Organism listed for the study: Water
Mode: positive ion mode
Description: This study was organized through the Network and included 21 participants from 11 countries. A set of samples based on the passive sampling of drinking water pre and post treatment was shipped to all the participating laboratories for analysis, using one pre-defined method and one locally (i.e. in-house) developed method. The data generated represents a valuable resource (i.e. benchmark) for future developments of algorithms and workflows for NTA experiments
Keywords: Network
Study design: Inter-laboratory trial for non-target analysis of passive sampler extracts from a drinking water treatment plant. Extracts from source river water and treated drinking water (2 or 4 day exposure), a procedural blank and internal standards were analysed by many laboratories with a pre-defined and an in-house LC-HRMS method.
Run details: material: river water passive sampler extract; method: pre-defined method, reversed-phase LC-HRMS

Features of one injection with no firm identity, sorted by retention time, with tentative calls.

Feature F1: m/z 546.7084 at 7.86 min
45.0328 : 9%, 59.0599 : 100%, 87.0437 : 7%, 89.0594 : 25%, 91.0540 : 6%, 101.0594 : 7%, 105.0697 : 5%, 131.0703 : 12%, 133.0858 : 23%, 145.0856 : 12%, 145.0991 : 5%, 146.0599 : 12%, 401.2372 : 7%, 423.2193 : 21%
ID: Fragments with one fitting formula: 146.0599 C9H8NO+, 145.0856 C7H13O3+, 131.0703 C6H11O3+, 105.0697 C8H9+, 101.0594 C5H9O2+, 91.0540 C7H7+, 89.0594 C4H9O2+, 87.0437 C4H7O2+. Commonly read as 89.0594 (polyethylene glycol unit), though other structures fit.

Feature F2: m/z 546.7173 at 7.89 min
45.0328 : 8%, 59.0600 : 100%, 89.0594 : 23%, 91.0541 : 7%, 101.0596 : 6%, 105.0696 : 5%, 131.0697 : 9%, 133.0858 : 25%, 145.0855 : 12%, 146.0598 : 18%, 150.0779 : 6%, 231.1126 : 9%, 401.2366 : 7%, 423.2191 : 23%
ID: Fragments with one fitting formula: 150.0779 C6H8N5+, 146.0598 C9H8NO+, 105.0696 C8H9+, 101.0596 C5H9O2+, 91.0541 C7H7+, 89.0594 C4H9O2+, 59.0600 C2H7N2+. Commonly read as 89.0594 (polyethylene glycol unit), though other structures fit.

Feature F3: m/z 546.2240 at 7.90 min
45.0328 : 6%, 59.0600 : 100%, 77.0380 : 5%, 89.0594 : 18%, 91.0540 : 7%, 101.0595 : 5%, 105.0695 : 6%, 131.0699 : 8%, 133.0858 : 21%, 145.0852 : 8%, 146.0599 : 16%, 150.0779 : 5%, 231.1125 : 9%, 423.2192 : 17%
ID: Fragments with one fitting formula: 150.0779 C6H8N5+, 146.0599 C9H8NO+, 105.0695 C8H9+, 101.0595 C5H9O2+, 91.0540 C7H7+, 89.0594 C4H9O2+, 59.0600 C2H7N2+. Commonly read as 89.0594 (polyethylene glycol unit), though other structures fit.

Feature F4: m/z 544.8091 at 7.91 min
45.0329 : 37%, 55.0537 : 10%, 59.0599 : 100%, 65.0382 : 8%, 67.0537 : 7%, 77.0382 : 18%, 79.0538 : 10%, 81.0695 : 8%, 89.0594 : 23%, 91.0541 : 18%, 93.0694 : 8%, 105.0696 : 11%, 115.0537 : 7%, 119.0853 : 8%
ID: Fragments with one fitting formula: 119.0853 C9H11+, 105.0696 C8H9+, 91.0541 C7H7+, 89.0594 C4H9O2+, 81.0695 C6H9+, 77.0382 C6H5+, 65.0382 C5H5+. Commonly read as 91.0541 (benzyl or tropylium), 89.0594 (polyethylene glycol unit), though other structures fit.

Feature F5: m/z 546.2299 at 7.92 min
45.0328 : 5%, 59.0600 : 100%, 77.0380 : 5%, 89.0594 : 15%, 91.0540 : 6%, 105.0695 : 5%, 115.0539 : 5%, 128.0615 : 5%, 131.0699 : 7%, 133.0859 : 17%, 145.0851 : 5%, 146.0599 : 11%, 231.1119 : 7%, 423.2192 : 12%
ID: Fragments with one fitting formula: 146.0599 C9H8NO+, 91.0540 C7H7+, 89.0594 C4H9O2+, 59.0600 C2H7N2+. Commonly read as 89.0594 (polyethylene glycol unit), though other structures fit.

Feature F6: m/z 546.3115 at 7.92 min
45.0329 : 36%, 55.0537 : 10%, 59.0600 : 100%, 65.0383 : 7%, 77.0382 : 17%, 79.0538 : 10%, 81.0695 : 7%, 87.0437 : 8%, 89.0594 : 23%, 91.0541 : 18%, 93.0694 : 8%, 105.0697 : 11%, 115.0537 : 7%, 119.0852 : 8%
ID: Fragments with one fitting formula: 119.0852 C9H11+, 105.0697 C8H9+, 91.0541 C7H7+, 89.0594 C4H9O2+, 87.0437 C4H7O2+, 81.0695 C6H9+, 65.0383 C5H5+, 59.0600 C2H7N2+. Commonly read as 91.0541 (benzyl or tropylium), 89.0594 (polyethylene glycol unit), though other structures fit.

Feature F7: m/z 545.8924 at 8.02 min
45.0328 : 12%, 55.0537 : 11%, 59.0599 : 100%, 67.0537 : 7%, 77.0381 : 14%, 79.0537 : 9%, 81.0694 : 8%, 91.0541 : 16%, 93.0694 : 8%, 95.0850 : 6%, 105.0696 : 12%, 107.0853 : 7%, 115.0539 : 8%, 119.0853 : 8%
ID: Fragments with one fitting formula: 119.0853 C9H11+, 115.0539 C9H7+, 107.0853 C8H11+, 105.0696 C8H9+, 91.0541 C7H7+. Commonly read as 91.0541 (benzyl or tropylium), though other structures fit.

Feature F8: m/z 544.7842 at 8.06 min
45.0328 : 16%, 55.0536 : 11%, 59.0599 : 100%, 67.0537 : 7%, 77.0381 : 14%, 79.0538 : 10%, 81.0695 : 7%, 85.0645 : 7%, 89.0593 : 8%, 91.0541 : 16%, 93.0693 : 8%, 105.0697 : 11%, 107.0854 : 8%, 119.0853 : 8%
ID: Fragments with one fitting formula: 119.0853 C9H11+, 107.0854 C8H11+, 105.0697 C8H9+, 91.0541 C7H7+, 89.0593 C4H9O2+, 85.0645 C5H9O+, 81.0695 C6H9+, 59.0599 C2H7N2+. Commonly read as 91.0541 (benzyl or tropylium), though other structures fit.

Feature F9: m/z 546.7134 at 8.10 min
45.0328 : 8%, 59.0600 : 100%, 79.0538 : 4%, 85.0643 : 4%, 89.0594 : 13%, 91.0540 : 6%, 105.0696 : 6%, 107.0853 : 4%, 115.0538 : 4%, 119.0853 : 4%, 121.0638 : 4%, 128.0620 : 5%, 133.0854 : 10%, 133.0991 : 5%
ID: Fragments with one fitting formula: 105.0696 C8H9+, 91.0540 C7H7+, 89.0594 C4H9O2+, 59.0600 C2H7N2+.

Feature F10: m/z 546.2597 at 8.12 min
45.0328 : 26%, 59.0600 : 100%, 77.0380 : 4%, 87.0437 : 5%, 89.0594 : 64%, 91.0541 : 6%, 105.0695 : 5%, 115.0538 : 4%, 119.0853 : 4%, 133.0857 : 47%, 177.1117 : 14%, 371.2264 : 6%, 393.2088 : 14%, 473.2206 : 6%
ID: Fragments with one fitting formula: 105.0695 C8H9+, 91.0541 C7H7+, 89.0594 C4H9O2+, 59.0600 C2H7N2+. Commonly read as 89.0594 (polyethylene glycol unit), though other structures fit.

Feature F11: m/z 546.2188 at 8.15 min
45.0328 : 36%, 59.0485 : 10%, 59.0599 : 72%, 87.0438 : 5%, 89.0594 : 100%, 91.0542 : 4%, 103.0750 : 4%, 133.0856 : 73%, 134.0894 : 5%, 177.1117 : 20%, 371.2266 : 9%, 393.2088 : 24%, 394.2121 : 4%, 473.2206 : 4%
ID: Fragments with one fitting formula: 89.0594 C4H9O2+, 87.0438 C4H7O2+. Commonly read as 89.0594 (polyethylene glycol unit), though other structures fit.

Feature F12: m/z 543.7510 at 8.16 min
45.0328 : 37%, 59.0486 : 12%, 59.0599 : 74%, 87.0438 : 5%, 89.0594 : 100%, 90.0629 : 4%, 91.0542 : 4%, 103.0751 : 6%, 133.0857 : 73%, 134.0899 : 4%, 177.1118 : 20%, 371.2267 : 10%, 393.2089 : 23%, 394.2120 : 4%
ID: Fragments with one fitting formula: 103.0751 C5H11O2+, 89.0594 C4H9O2+, 87.0438 C4H7O2+. Commonly read as 89.0594 (polyethylene glycol unit), though other structures fit.

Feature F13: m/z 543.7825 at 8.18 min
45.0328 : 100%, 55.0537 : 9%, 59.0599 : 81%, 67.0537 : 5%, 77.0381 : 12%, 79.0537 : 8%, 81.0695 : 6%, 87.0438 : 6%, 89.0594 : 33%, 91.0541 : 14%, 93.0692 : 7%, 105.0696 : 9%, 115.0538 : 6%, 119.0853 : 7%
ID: Fragments with one fitting formula: 119.0853 C9H11+, 105.0696 C8H9+, 91.0541 C7H7+, 89.0594 C4H9O2+, 87.0438 C4H7O2+, 81.0695 C6H9+. Commonly read as 89.0594 (polyethylene glycol unit), though other structures fit.

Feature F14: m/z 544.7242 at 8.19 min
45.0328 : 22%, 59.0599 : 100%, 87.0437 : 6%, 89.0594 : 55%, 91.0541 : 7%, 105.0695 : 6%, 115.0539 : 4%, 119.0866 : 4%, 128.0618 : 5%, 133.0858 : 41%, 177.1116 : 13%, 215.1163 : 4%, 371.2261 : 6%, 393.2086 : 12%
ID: Fragments with one fitting formula: 105.0695 C8H9+, 91.0541 C7H7+, 89.0594 C4H9O2+, 87.0437 C4H7O2+. Commonly read as 89.0594 (polyethylene glycol unit), though other structures fit.

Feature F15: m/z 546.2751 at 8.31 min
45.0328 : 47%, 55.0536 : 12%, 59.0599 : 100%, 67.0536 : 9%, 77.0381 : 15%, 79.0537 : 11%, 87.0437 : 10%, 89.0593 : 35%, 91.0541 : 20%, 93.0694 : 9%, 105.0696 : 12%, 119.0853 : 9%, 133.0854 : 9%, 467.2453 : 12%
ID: Fragments with one fitting formula: 119.0853 C9H11+, 105.0696 C8H9+, 91.0541 C7H7+, 89.0593 C4H9O2+, 87.0437 C4H7O2+. Commonly read as 91.0541 (benzyl or tropylium), 89.0593 (polyethylene glycol unit), though other structures fit.

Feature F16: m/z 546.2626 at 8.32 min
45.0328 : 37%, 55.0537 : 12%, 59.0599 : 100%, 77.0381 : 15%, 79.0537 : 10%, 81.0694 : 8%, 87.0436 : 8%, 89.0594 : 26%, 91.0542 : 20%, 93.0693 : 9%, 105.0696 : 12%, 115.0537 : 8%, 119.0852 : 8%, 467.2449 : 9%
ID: Fragments with one fitting formula: 119.0852 C9H11+, 105.0696 C8H9+, 91.0542 C7H7+, 89.0594 C4H9O2+. Commonly read as 91.0542 (benzyl or tropylium), 89.0594 (polyethylene glycol unit), though other structures fit.

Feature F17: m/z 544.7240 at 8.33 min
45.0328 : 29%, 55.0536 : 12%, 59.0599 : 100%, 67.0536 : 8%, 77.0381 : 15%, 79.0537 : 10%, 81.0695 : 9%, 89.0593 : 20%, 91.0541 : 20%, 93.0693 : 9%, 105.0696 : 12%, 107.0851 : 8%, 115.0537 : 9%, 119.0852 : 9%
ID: Fragments with one fitting formula: 119.0852 C9H11+, 107.0851 C8H11+, 105.0696 C8H9+, 91.0541 C7H7+, 89.0593 C4H9O2+. Commonly read as 91.0541 (benzyl or tropylium), 89.0593 (polyethylene glycol unit), though other structures fit.

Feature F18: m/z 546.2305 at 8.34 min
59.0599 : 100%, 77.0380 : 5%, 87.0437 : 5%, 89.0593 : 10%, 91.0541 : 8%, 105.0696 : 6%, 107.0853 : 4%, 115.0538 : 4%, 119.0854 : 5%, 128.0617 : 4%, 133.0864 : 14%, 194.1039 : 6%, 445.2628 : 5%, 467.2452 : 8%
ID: Fragments with one fitting formula: 105.0696 C8H9+, 91.0541 C7H7+, 89.0593 C4H9O2+.

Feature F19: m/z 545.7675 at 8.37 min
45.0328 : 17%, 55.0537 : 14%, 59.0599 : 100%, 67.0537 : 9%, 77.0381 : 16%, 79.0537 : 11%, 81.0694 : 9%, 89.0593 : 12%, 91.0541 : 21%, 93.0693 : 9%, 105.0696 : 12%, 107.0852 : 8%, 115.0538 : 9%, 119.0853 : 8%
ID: Fragments with one fitting formula: 119.0853 C9H11+, 107.0852 C8H11+, 105.0696 C8H9+, 91.0541 C7H7+. Commonly read as 91.0541 (benzyl or tropylium), though other structures fit.

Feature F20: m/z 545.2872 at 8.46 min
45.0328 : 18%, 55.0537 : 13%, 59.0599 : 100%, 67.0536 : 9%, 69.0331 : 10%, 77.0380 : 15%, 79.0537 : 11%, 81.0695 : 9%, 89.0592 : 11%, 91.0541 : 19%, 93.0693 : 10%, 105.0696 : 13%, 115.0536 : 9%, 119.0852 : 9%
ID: Fragments with one fitting formula: 119.0852 C9H11+, 105.0696 C8H9+, 91.0541 C7H7+, 69.0331 C4H5O+. Commonly read as 91.0541 (benzyl or tropylium), though other structures fit.

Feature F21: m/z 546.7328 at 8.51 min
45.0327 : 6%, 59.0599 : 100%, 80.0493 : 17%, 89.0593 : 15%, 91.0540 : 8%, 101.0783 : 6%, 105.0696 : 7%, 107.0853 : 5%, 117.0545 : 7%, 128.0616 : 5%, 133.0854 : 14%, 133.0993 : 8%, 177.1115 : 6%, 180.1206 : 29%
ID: Fragments with one fitting formula: 117.0545 C5H9O3+, 107.0853 C8H11+, 105.0696 C8H9+, 91.0540 C7H7+, 80.0493 C5H6N+.

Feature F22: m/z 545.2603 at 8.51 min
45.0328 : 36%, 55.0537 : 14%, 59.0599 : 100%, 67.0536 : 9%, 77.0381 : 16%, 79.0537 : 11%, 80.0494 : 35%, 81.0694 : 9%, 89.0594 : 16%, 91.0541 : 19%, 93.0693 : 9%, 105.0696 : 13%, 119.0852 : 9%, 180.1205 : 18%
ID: Fragments with one fitting formula: 119.0852 C9H11+, 105.0696 C8H9+, 91.0541 C7H7+, 89.0594 C4H9O2+, 80.0494 C5H6N+. Commonly read as 91.0541 (benzyl or tropylium), 89.0594 (polyethylene glycol unit), though other structures fit.

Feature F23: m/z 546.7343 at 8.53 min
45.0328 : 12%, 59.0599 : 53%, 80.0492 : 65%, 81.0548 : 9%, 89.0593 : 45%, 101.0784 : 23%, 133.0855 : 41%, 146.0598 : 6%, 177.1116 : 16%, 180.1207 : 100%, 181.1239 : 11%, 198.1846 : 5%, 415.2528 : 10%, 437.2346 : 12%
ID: Fragments with one fitting formula: 146.0598 C9H8NO+, 89.0593 C4H9O2+, 80.0492 C5H6N+. Commonly read as 89.0593 (polyethylene glycol unit), though other structures fit.

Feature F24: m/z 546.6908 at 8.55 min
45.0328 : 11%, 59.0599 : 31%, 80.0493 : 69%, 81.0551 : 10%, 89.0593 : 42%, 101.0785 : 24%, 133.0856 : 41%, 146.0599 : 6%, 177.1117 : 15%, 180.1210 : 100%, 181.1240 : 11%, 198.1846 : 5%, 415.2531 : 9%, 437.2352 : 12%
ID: Fragments with one fitting formula: 89.0593 C4H9O2+, 80.0493 C5H6N+. Commonly read as 89.0593 (polyethylene glycol unit), though other structures fit.

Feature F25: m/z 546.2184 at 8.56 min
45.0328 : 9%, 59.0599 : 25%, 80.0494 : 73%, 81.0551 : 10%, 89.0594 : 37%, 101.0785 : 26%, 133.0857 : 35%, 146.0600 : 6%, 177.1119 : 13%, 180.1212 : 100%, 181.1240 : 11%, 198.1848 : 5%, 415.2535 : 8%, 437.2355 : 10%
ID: Ion formula probably C24H36NO13+. The call may need more than this one scan.

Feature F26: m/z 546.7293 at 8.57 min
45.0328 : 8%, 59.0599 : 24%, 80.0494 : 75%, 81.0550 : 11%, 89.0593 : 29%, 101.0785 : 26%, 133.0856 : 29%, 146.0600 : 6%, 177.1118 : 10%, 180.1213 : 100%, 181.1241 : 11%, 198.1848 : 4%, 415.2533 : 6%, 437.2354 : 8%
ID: Fragments with one fitting formula: 89.0593 C4H9O2+, 80.0494 C5H6N+. Commonly read as 89.0593 (polyethylene glycol unit), though other structures fit.

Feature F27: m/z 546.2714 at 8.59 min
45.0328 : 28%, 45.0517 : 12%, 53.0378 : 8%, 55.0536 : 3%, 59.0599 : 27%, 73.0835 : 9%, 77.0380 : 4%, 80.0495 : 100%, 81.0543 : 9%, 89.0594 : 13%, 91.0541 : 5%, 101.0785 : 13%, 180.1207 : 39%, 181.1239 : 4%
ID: Ion formula probably C29H40NO9+. The call may need more than this one scan.
Peak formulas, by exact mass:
45.0328 C2H5O+
53.0378 C4H5+
89.0594 C4H9O2+
91.0541 C7H7+

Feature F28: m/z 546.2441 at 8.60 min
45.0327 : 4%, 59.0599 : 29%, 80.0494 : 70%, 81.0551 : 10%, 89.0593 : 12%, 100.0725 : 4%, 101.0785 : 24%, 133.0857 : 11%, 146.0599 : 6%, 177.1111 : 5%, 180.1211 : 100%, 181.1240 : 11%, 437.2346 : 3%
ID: Fragments with one fitting formula: 146.0599 C9H8NO+, 89.0593 C4H9O2+, 80.0494 C5H6N+.

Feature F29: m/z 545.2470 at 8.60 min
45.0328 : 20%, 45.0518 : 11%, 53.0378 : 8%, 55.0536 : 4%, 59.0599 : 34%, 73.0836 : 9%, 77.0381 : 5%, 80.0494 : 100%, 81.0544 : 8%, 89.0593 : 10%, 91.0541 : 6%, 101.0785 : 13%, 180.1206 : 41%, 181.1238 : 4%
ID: Fragments with one fitting formula: 91.0541 C7H7+, 89.0593 C4H9O2+, 80.0494 C5H6N+.
